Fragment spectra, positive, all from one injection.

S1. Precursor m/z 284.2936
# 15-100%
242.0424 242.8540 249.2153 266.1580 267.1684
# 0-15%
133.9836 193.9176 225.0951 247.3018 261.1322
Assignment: Best ion formula, uncertain: C18H38NO+. This scan alone may not settle the call. Much of the strong signal is not assigned to this ion. RT = 35 s

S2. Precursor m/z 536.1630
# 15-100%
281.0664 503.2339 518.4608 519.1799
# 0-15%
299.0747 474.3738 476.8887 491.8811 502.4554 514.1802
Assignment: Likely siloxane background ion. This scan alone may not settle the call. Estimated probability 0.93. RT = 39 s

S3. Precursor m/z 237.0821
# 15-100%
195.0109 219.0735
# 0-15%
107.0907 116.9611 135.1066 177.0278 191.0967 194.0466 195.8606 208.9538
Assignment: Probably not a sample metabolite as such: calcium adduct ion, CaC8H21O3S+. This scan alone may not settle the call. Estimated probability 0.89. RT = 39 s

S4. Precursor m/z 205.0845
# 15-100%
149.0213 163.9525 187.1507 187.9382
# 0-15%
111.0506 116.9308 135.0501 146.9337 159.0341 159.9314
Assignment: Best ion formula, uncertain: C12H13O3+. Much of the strong signal is not assigned to this ion. RT = 40 s

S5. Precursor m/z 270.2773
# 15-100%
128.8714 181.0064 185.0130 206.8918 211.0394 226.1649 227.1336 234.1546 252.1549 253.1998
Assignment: Best ion formula, uncertain: C17H36NO+. Much of the strong signal is not assigned to this ion. RT = 47 s

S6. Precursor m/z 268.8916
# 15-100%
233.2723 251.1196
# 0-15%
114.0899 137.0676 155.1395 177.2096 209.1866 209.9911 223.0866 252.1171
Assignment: Likely inorganic or metal-containing ion. This scan alone may not settle the call. Estimated probability 0.78. RT = 50 s

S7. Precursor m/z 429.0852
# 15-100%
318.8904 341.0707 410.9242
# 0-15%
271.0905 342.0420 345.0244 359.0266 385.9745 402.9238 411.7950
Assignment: Likely siloxane background ion. This scan alone may not settle the call. Estimated probability 0.83. RT = 50 s

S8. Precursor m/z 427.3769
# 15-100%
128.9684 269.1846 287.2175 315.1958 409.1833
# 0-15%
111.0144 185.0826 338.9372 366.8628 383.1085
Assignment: Best ion formula, uncertain: C26H51O4+. This scan alone may not settle the call. Much of the strong signal is not assigned to this ion. RT = 53 s

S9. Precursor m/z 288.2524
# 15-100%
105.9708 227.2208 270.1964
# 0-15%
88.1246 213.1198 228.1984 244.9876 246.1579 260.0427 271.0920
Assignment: Best ion formula, uncertain: C16H34NO3+. This scan alone may not settle the call. Much of the strong signal is not assigned to this ion. RT = 68 s

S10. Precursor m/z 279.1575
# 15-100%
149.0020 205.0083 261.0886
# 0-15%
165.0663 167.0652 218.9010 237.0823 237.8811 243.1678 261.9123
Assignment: Best ion formula, uncertain: C16H23O4+. This scan alone may not settle the call. Much of the strong signal is not assigned to this ion. RT = 72 s

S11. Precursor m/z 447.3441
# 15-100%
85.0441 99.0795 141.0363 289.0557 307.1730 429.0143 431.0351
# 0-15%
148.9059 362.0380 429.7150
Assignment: Best ion formula, uncertain: C28H47O4+. Much of the strong signal is not assigned to this ion. RT = 73 s

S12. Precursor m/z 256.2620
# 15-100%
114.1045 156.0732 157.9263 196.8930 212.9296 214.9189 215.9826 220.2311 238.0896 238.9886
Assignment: Best ion formula, uncertain: C16H34NO+. This scan alone may not settle the call. Much of the strong signal is not assigned to this ion. RT = 74 s

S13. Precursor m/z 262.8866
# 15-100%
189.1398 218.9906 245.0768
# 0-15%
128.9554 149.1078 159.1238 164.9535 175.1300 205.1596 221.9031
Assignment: Likely inorganic or metal-containing ion. This scan alone may not settle the call. Estimated probability 0.78. RT = 81 s

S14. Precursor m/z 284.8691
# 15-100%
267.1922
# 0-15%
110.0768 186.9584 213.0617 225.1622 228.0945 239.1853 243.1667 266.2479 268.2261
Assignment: Likely inorganic or metal-containing ion. This scan alone may not settle the call. Estimated probability 0.71. RT = 90 s

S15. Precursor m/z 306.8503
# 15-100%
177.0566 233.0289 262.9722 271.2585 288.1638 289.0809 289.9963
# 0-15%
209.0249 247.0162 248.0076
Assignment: Likely inorganic or metal-containing ion. This scan alone may not settle the call. Estimated probability 0.78. RT = 91 s

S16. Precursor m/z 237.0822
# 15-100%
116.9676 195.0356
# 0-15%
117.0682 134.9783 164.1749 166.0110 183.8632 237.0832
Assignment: Probably not a sample metabolite as such: calcium adduct ion, CaC8H21O3S+. Estimated probability 0.93. RT = 98 s

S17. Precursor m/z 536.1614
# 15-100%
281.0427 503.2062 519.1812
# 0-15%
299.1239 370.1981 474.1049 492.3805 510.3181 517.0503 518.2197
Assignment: Likely siloxane background ion. This scan alone may not settle the call. Estimated probability 0.93. RT = 101 s

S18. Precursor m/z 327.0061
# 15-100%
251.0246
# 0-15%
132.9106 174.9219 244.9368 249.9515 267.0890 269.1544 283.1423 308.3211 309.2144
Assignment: Composition C9H19Cl3O4P+; not identified further. This scan alone may not settle the call. Much of the strong signal is not assigned to this ion. RT = 103 s

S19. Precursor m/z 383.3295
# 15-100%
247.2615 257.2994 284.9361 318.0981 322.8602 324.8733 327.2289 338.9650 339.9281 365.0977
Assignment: Unassigned. RT = 107 s

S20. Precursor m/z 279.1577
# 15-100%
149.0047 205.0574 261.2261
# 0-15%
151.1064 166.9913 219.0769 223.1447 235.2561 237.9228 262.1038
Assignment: Composition C16H23O4+; not identified further. This scan alone may not settle the call. Much of the strong signal is not assigned to this ion. RT = 132 s

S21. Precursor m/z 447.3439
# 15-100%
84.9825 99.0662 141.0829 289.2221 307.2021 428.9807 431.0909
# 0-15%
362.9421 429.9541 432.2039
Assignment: Best ion formula, uncertain: C28H47O4+. This scan alone may not settle the call. Much of the strong signal is not assigned to this ion. RT = 133 s

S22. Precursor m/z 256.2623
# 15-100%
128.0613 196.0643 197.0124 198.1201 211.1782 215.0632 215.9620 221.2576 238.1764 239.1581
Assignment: Best ion formula, uncertain: C16H34NO+. This scan alone may not settle the call. Much of the strong signal is not assigned to this ion. RT = 135 s

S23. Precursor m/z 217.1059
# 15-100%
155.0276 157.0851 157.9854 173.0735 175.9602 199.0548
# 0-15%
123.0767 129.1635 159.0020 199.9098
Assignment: Neutral losses: C2H4O2 to 157.0851. RT = 143 s

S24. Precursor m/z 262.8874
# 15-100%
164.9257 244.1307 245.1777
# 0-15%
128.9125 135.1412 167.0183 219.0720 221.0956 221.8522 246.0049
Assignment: Likely inorganic or metal-containing ion. This scan alone may not settle the call. Estimated probability 0.78. RT = 144 s

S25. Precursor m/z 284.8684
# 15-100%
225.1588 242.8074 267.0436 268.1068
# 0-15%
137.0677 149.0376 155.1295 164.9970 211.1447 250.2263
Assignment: Likely inorganic or metal-containing ion. This scan alone may not settle the call. Estimated probability 0.78. RT = 151 s

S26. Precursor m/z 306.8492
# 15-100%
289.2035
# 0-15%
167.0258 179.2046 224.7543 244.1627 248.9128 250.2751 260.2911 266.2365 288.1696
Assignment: Likely inorganic or metal-containing ion. This scan alone may not settle the call. Estimated probability 0.78. RT = 152 s

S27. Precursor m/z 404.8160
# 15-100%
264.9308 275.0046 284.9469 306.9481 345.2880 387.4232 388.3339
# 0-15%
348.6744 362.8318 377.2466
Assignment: Likely inorganic or metal-containing ion. This scan alone may not settle the call. Estimated probability 0.78. RT = 156 s

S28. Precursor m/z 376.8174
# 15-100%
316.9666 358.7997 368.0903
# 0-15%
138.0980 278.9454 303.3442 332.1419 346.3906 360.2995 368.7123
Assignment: Likely inorganic or metal-containing ion. This scan alone may not settle the call. Estimated probability 0.78. RT = 158 s

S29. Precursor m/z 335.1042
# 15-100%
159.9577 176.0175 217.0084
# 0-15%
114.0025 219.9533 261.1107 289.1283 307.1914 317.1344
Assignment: Best ion formula, uncertain: C16H19N2O4S+. This scan alone may not settle the call. Estimated probability 0.69. RT = 164 s.
Peaks: 159.9577: C3N2O4S+•
Possible structures for C16H18N2O4S [M+H]+ (probability): Penicillin G, CC1(C)SC2C(NC(=O)Cc3ccccc3)C(=O)N2C1C(=O)O: 0.12 | none of these: 0.88

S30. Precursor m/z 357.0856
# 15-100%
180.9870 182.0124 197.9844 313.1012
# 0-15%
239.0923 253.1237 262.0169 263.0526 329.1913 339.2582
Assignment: [M+Na]+ of C16H18N2O4S; probably Penicillin G, CC1(C)SC2C(NC(=O)Cc3ccccc3)C(=O)N2C1C(=O)O or a near isomer. This scan alone may not settle the call. Estimated probability 0.71. RT = 165 s.
Peaks: 262.0169: C12H8NO4S+ | 197.9844: C7H4NO4S+
Possible structures for C16H18N2O4S [M+Na]+ (probability): Penicillin G, CC1(C)SC2C(NC(=O)Cc3ccccc3)C(=O)N2C1C(=O)O: 0.71 | benzylpenillic acid, CC1(C)SC2C(C(=O)O)N=C(Cc3ccccc3)N2C1C(=O)O: 0.04 | COC1(N=Cc2ccccc2)C(=O)N2C(C(=O)O)C(C)(C)SC21: 0.04 | CC1(C)SC(C2N=C(Cc3ccccc3)OC2=O)NC1C(=O)O: 0.03 | none of these: 0.18

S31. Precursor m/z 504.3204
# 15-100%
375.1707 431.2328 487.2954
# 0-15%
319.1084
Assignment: Best ion formula, uncertain: C29H47NO4P+. Estimated probability 0.59. RT = 170 s.
Peaks: 487.2954: C29H44O4P+ | 431.2328: C25H36O4P+ | 375.1707: C21H28O4P+ | 319.1084: C17H20O4P+
Possible structures for C29H43O4P [M+NH4]+ (probability): CC(C)(C)c1cc2c(c(C(C)(C)C)c1)OP(=O)(O)Oc1c(cc(C(C)(C)C)cc1C(C)(C)C)C2: 0.47 | none of these: 0.53

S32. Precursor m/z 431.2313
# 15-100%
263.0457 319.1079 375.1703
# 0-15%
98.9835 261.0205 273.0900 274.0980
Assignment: Neutral losses: C4H8 to 375.1703. Ranked ion formulas (unconfirmed): C25H36O4P+ (score 0.50, explains 86%); C22H36N2NaO3S+ (score 0.13, explains 92%). The first would be C25H35O4P as [M+H]+. Assuming C25H36O4P+: fragment formulas: 375.1703 C21H28O4P+, 319.1079 C17H20O4P+, 263.0457 C13H12O4P+. RT = 173 s

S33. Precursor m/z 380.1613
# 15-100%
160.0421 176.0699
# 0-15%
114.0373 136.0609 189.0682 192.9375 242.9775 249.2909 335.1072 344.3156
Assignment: Best ion formula, uncertain: C18H26N3O4S+. This scan alone may not settle the call. Estimated probability 0.69. RT = 174 s.
Peaks: 176.0699: C10H10NO2+ | 160.0421: C6H10NO2S+

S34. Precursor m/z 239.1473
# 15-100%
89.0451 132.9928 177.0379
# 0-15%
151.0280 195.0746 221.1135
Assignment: Composition C10H23O6+; not identified further. This scan alone may not settle the call. Much of the strong signal is not assigned to this ion. RT = 177 s

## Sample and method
Source: Homo sapiens
Mass spectrometer: LTQ Orbitrap Velos
Sample: method: lipidomics, positive mode; treatment: MERS-CoV expressing RFP infection; material: Calu-3 2B4 cells; time: 3 hours
Dataset: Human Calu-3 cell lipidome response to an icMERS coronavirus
